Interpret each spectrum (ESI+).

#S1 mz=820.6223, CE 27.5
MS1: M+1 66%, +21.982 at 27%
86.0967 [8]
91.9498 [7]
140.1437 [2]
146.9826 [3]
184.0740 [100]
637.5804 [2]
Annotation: Likely formula C48H86NO7P ([M+H]+, ion C48H87NO7P+). Class: Glycerophospholipids. Observed at 12.2 min.
Peak formulas, by exact mass: 86.0967 C5H12N+; 184.0740 C5H15NO4P+

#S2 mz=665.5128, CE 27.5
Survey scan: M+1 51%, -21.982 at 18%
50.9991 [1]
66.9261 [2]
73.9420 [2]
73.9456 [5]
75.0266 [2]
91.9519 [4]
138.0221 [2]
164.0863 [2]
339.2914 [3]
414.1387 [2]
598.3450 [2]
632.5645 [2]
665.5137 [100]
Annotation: Best ion formula, uncertain: C41H70NaO5+. This ion alone may not settle the call. Observed at 12.3 min.

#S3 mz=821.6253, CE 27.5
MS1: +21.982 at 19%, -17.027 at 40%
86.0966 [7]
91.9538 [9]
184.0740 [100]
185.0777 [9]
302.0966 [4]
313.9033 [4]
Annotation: Likely the lipid PC O-40:6 (C48H86NO7P, [M+H]+). The selected precursor is its M+1 isotope peak. Observed at 12.2 min.

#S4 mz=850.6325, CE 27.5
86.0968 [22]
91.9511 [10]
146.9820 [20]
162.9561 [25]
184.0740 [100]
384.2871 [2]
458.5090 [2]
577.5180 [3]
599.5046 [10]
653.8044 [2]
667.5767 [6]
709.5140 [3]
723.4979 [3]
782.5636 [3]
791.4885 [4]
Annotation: Best ion formula, uncertain: C49H89NO8P+. The spectrum may be mixed. Observed at 12.2 min.
Peak formulas, by exact mass: 86.0968 C5H12N+; 184.0740 C5H15NO4P+; 599.5046 C39H67O4+

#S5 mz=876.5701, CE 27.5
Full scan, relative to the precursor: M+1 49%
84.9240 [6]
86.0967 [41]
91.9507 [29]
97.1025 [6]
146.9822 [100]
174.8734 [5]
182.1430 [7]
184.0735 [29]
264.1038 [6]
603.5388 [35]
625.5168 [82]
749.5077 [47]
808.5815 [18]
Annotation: Low-mass fragments fit 97.1025 C7H13+, 86.0967 C5H12N+. Observed at 12.1 min.

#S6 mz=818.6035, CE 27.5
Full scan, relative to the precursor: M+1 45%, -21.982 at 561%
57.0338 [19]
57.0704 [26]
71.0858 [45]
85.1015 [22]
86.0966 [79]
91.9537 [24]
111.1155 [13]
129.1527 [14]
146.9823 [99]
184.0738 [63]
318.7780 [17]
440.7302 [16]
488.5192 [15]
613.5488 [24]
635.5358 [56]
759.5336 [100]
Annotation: Losses from the precursor: C3H9N to 759.5336. Low-mass fragments fit 86.0966 C5H12N+, 85.1015 C6H13+, 71.0858 C5H11+, 57.0704 C4H9+, 57.0338 C3H5O+. Observed at 12.2 min.

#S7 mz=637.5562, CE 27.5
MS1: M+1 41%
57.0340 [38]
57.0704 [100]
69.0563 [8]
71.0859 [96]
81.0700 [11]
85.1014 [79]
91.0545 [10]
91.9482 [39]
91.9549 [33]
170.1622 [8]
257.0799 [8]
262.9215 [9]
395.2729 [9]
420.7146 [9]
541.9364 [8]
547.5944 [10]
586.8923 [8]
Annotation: Low-mass fragments fit 91.0545 C7H7+, 85.1014 C6H13+, 81.0700 C6H9+, 71.0859 C5H11+, 57.0704 C4H9+, 57.0340 C3H5O+. Candidate ion formulas, none certain: C43H73O3+, score 0.49. Observed at 12.2 min.

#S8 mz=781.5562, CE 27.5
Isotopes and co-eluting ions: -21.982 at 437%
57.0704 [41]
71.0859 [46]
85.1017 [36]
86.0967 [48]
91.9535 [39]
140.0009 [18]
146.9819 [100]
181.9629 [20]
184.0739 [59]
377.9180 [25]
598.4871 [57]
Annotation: Low-mass fragments fit 86.0967 C5H12N+, 85.1017 C6H13+, 71.0859 C5H11+, 57.0704 C4H9+. Observed at 12.2 min.

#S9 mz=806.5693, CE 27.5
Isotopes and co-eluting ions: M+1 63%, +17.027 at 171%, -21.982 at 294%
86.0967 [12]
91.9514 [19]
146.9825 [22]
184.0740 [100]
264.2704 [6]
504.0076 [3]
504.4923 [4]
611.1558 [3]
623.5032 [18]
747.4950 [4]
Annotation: Best ion formula, uncertain: C44H82NNaO8P+. Class: Glycerophospholipids. Observed at 12.1 min.
Peak formulas, by exact mass: 86.0967 C5H12N+; 146.9825 C2H5NaO4P+; 264.2704 C18H34N+; 747.4950 C41H73NaO8P+ loss of C3H9N

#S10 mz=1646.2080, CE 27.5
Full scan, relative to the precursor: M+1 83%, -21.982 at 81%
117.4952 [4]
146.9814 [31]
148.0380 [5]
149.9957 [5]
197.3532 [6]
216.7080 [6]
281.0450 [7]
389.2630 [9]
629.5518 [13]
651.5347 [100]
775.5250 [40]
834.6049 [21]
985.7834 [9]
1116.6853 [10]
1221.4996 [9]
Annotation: Best ion formula, uncertain: C92H172N2NaO16P2+. This ion alone may not settle the call. Much of the strong signal is not assigned to this ion. Observed at 12.2 min.

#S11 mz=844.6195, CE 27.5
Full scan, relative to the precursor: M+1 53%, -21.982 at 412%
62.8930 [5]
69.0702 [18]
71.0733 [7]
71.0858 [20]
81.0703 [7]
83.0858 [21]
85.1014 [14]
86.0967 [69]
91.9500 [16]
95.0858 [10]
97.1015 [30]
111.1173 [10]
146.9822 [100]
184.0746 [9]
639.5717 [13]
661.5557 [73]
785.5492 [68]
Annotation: Likely formula C48H88NO7P ([M+Na]+, ion C48H88NNaO7P+). Observed at 12.3 min.
Peak formulas, by exact mass: 69.0702 C5H9+; 71.0858 C5H11+; 81.0703 C6H9+; 83.0858 C6H11+; 85.1014 C6H13+; 86.0967 C5H12N+; 95.0858 C7H11+; 97.1015 C7H13+; 111.1173 C8H15+; 146.9822 C2H5NaO4P+; 785.5492 C45H79NaO7P+ loss of C3H9N

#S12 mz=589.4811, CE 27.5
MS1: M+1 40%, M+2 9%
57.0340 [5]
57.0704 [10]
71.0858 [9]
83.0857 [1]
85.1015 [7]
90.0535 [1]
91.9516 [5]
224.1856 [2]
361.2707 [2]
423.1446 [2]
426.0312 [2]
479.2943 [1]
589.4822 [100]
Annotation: Low-mass fragments fit 85.1015 C6H13+, 83.0857 C6H11+, 71.0858 C5H11+, 57.0704 C4H9+, 57.0340 C3H5O+. Observed at 12.3 min.

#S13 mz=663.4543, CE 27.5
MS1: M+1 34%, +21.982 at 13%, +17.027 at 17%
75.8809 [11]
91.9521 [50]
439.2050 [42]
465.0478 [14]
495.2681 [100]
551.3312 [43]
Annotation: Likely Tris(2,4-di-tert-butylphenyl)phosphate, CC(C)(C)c1ccc(OP(=O)(Oc2ccc(C(C)(C)C)cc2C(C)(C)C)Oc2ccc(C(C)(C)C)cc2C(C)(C)C)c(C(C)(C)C)c1 (C42H63O4P, [M+H]+). Observed at 12.2 min.
Chance of each structure for C42H63O4P [M+H]+: Tris(2,4-di-tert-butylphenyl)phosphate, CC(C)(C)c1ccc(OP(=O)(Oc2ccc(C(C)(C)C)cc2C(C)(C)C)Oc2ccc(C(C)(C)C)cc2C(C)(C)C)c(C(C)(C)C)c1 (0.76); tris(3,5-ditert-butylphenyl) phosphate, CC(C)(C)c1cc(OP(=O)(Oc2cc(C(C)(C)C)cc(C(C)(C)C)c2)Oc2cc(C(C)(C)C)cc(C(C)(C)C)c2)cc(C(C)(C)C)c1 (0.04); not listed (0.20)
Peak formulas, by exact mass: 439.2050 C26H32O4P+; 495.2681 C30H40O4P+; 551.3312 C34H48O4P+

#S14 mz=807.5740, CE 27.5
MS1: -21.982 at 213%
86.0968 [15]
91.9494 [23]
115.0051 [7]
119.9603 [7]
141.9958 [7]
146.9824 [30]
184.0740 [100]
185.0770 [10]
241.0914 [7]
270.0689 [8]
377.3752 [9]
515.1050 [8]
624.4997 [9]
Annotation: Likely the lipid PC 38:6 (C46H80NO8P, [M+H]+). The selected precursor is its M+1 isotope peak. Observed at 12.1 min.

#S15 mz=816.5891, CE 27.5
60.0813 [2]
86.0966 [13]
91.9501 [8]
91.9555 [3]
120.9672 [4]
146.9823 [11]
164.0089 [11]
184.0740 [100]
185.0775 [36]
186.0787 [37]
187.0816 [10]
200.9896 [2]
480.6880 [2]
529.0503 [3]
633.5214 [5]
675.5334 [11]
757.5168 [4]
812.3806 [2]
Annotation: Best ion formula, uncertain: C46H84NNaO7P+. This ion alone may not settle the call. The spectrum may be mixed. Observed at 12.1 min.
Peak formulas, by exact mass: 86.0966 C5H12N+; 146.9823 C2H5NaO4P+; 164.0089 C2H8NNaO4P+; 757.5168 C43H75NaO7P+ loss of C3H9N

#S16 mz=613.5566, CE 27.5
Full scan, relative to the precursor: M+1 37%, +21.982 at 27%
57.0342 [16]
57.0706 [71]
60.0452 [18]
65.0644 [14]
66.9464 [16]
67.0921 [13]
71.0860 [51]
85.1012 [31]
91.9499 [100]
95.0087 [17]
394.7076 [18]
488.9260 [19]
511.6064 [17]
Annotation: Low-mass fragments fit 85.1012 C6H13+, 71.0860 C5H11+, 60.0452 C2H6NO+, 57.0706 C4H9+, 57.0342 C3H5O+. Observed at 12.1 min.

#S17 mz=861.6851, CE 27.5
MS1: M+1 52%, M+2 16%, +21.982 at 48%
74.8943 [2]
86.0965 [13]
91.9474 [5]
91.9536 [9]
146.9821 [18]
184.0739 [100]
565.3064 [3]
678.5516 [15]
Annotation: Likely the lipid SM 46:6;O2 (C51H93N2O6P, [M+H]+). Observed at 12.2 min.
Peak formulas, by exact mass: 86.0965 C5H12N+; 184.0739 C5H15NO4P+

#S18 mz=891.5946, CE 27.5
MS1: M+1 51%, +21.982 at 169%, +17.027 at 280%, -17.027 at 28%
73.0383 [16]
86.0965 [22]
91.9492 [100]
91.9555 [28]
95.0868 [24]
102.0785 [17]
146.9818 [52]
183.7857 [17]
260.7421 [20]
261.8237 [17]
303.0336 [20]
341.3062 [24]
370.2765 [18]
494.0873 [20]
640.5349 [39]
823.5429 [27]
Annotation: Low-mass fragments fit 95.0868 C7H11+, 86.0965 C5H12N+. Observed at 12.2 min.

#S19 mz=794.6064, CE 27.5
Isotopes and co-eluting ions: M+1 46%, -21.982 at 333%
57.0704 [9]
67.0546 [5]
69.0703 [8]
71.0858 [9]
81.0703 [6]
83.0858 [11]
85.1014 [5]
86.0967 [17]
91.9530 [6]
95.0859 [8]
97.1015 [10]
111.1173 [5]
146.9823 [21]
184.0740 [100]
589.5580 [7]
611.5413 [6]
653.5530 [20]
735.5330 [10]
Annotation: Likely the lipid PC O-38:5 (C46H84NO7P, [M+H]+). Observed at 12.2 min.
Peak formulas, by exact mass: 57.0704 C4H9+; 67.0546 C5H7+; 69.0703 C5H9+; 71.0858 C5H11+; 81.0703 C6H9+; 83.0858 C6H11+; 85.1014 C6H13+; 86.0967 C5H12N+; 95.0859 C7H11+; 97.1015 C7H13+; 111.1173 C8H15+; 184.0740 C5H15NO4P+; 589.5580 C39H73O3+; 611.5413 C41H71O3+; 735.5330 C43H76O7P+ loss of C3H9N

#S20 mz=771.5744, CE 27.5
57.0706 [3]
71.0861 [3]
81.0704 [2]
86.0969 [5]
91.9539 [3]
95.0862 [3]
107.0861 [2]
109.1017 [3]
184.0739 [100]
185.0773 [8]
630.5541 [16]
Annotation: Composition C43H81NO8P+; not identified further. Class: Glycerophospholipids. The selected precursor is its M+1 isotope peak. The spectrum may be mixed. Observed at 12.3 min.

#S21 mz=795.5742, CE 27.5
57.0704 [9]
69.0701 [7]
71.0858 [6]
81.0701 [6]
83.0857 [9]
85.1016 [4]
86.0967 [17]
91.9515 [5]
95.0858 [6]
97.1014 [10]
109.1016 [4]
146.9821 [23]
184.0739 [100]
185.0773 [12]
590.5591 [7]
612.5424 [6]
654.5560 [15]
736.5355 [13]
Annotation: Best ion formula, uncertain: C45H81NO8P+. Class: Glycerophospholipids. The selected precursor is its M+1 isotope peak. The spectrum may be mixed. Observed at 12.2 min.

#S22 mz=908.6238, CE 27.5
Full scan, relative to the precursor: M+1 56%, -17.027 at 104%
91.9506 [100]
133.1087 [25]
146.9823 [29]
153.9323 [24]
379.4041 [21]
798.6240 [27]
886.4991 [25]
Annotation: Best ion formula, uncertain: C47H91NO13P+. This ion alone may not settle the call. Much of the strong signal is not assigned to this ion. Observed at 12.3 min.

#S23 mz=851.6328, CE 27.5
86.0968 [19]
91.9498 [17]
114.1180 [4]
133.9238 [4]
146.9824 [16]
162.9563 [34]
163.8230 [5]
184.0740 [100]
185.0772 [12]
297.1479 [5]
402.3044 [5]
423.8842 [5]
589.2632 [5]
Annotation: Best ion formula, uncertain: C48H88N2O8P+. This ion alone may not settle the call. The spectrum may be mixed. Observed at 12.2 min.
Peak formulas, by exact mass: 86.0968 C5H12N+; 184.0740 C5H15NO4P+

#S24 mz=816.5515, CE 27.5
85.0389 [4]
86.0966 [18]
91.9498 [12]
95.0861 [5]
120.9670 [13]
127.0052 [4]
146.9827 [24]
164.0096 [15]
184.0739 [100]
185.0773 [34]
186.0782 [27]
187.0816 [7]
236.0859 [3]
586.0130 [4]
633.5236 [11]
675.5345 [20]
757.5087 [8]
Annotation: Best ion formula, uncertain: C45H80NNaO8P+. Class: Glycerophospholipids. The spectrum may be mixed. Observed at 12.2 min.
Peak formulas, by exact mass: 86.0966 C5H12N+; 95.0861 C7H11+; 146.9827 C2H5NaO4P+; 164.0096 C2H8NNaO4P+

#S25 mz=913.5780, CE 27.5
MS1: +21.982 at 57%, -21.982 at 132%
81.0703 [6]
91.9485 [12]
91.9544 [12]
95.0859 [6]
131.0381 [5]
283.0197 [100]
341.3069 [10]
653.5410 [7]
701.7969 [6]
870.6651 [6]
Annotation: Likely the lipid PI 38:2 (C47H87O13P, [M+Na]+). Observed at 12.3 min.
Peak formulas, by exact mass: 81.0703 C6H9+; 95.0859 C7H11+; 283.0197 C6H13NaO9P+; 341.3069 C21H41O3+

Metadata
Organism: Mus musculus
MS platform: Thermo Q Exactive Orbitrap
Sample: material: blood plasma; medium: linoleic acid-enriched diet; treatment: dimethyl fumarate; sample source: Plasma
Title: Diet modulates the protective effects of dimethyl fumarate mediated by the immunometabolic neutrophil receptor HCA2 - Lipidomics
